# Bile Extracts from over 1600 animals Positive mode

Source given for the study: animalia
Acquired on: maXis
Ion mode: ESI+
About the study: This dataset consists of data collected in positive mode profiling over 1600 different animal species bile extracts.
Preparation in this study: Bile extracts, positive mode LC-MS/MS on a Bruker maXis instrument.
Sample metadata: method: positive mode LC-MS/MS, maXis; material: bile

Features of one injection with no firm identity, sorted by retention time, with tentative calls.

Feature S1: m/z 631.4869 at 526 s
strong (>30%): 333.2363 [C19H34NaO3+] 631.4874 [C37H68NaO6+ (precursor)]
medium (5-30%): 225.1073 [C10H18NaO4+] 321.2379 [C18H34NaO3+] 334.1869 334.2474 335.1769 335.2220 337.2014 [C19H29O5+] 338.2326 339.1765 349.1905 349.2345 350.2451 351.2478 [C19H36NaO4+] 363.2232 365.2113 628.4608 629.4514
weak (<5%): 251.1274 319.2156 338.2018
Assignment: Best ion formula, uncertain: C37H68NaO6+. A better scan would help confirm this. Estimated probability 0.73.

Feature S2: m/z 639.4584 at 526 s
strong (>30%): 639.4587 [C38H64NaO6+ (precursor)]
medium (5-30%): 347.2161 [C19H32NaO4+] 348.2068 637.4555
weak (<5%): 95.0901 138.0618 205.0434 275.2033 311.2995 333.2117 343.2096 345.2018 [C19H30NaO4+] 347.1071 347.1417 349.1757 349.2290 385.1935 387.2148 602.4167 603.4414 636.2885 636.4601
Assignment: Best ion formula, uncertain: C38H64NaO6+. This ion alone may not settle the call. Estimated probability 0.60.

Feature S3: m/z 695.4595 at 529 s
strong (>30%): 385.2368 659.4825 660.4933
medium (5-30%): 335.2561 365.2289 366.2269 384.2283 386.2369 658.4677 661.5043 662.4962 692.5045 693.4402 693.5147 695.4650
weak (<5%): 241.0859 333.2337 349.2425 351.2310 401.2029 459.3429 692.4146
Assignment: Best ion formula, uncertain: C39H69KNaO6+. This ion alone may not settle the call.

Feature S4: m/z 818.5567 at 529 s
strong (>30%): 148.0045 184.0746 526.2947 527.3010 544.3039
medium (5-30%): 149.0023 185.0772 400.2853 401.2874 504.3240 528.2931 545.2847 545.3178 546.2978 559.2646 562.3198 693.5695 800.5513 [C45H80NNaO7P+ loss of H2O] 815.4834 815.5339 818.5557
weak (<5%): 158.9625
Assignment: Best ion formula, uncertain: C45H82NNaO8P+.

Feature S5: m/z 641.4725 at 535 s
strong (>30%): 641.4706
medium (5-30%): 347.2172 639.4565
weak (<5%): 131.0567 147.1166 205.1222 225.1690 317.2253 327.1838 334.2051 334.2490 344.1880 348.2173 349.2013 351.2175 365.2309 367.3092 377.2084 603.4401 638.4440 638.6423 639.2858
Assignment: Best ion formula, uncertain: C40H65O6+. A better scan would help confirm this.

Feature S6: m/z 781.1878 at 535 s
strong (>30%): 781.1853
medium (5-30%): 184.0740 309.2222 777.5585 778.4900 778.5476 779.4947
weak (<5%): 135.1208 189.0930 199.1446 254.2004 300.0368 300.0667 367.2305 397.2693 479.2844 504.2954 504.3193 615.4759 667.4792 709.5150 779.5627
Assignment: Likely siloxane background ion. A better scan would help confirm this. Estimated probability 0.93.

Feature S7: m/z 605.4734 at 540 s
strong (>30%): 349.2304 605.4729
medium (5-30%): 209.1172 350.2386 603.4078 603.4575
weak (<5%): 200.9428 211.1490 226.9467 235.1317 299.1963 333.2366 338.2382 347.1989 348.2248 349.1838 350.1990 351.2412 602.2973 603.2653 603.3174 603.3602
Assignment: Best ion formula, uncertain: C37H65O6+. A better scan would help confirm this.

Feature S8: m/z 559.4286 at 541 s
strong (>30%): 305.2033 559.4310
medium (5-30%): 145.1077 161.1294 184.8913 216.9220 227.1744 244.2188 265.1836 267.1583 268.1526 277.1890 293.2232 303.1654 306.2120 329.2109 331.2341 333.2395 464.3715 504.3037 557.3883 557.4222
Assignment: Best ion formula, uncertain: C33H60NaO5+. A better scan would help confirm this. Much of the strong signal is not assigned to this ion.

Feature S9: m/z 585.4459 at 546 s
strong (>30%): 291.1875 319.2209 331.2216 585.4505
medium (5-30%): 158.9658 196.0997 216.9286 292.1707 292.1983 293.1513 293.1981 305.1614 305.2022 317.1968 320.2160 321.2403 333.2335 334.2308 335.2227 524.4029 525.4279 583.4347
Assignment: Losses from the precursor: C2H4O2 to 525.4279.

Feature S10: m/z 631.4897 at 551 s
strong (>30%): 631.4894 [C37H68NaO6+ (precursor)]
medium (5-30%): 335.2169 [C18H32NaO4+] 337.2349 349.2332 [C19H34NaO4+] 350.2383 351.2485 [C19H36NaO4+] 629.4715
weak (<5%): 209.1152 249.1493 [C15H21O3+] 251.1253 319.2211 [C18H32NaO3+] 321.2454 333.1827 336.2158 337.1915 338.2383 339.1939 347.2176 [C19H32NaO4+] 348.2219 352.2417 375.2484 [C21H36NaO4+] 377.2540
Assignment: Best ion formula, uncertain: C37H68NaO6+.

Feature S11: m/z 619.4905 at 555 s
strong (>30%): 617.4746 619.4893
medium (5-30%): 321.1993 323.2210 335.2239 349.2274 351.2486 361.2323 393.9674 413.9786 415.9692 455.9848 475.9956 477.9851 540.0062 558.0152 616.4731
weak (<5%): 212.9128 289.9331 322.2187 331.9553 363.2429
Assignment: Best ion formula, uncertain: C38H67O6+. A better scan would help confirm this.

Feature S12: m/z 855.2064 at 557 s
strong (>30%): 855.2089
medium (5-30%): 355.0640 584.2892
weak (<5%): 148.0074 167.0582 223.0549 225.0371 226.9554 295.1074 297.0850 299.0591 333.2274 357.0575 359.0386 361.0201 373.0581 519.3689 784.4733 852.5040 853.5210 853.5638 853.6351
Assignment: Best ion formula, uncertain: C42H40NaO18+. A better scan would help confirm this.

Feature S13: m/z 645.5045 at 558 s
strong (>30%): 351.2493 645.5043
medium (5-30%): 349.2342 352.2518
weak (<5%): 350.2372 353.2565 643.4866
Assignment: Best ion formula, uncertain: C38H70NaO6+. A better scan would help confirm this. Estimated probability 0.75.

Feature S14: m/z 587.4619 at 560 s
strong (>30%): 333.2381 [C19H34NaO3+] 587.4623 [C35H64NaO5+ (precursor)]
medium (5-30%): 293.2093 305.2026 306.2002 331.2099 334.2394
weak (<5%): 216.9205 293.1599 294.2186 295.2232 303.1914 [C17H28NaO3+] 307.2208 319.2222 [C18H32NaO3+] 321.2195 329.1924 332.2163 334.1973 335.2503 585.4498
Assignment: Best ion formula, uncertain: C35H64NaO5+.

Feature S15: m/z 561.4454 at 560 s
strong (>30%): 305.2069 [C17H30NaO3+] 561.4449 [C33H62NaO5+ (precursor)]
medium (5-30%): 306.2098 307.2214 [C17H32NaO3+] 333.2381 [C19H34NaO3+]
weak (<5%): 265.1847 333.1763 334.1883 334.2201 334.2448 559.4271
Assignment: Best ion formula, uncertain: C33H62NaO5+.
